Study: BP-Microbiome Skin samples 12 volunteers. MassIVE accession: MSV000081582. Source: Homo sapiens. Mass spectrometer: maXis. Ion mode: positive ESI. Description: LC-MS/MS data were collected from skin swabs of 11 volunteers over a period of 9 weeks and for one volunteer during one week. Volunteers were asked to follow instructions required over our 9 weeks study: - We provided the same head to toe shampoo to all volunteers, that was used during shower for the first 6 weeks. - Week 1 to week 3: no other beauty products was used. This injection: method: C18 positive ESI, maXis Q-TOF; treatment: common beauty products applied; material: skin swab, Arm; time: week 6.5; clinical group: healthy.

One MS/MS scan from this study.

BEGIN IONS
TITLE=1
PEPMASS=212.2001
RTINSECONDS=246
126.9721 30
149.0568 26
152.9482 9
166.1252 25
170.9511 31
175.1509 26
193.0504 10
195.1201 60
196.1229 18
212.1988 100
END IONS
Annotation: Ion formula probably C13H26NO+. A better scan would help confirm this. Some main peaks are unassigned, so the spectrum may be mixed.
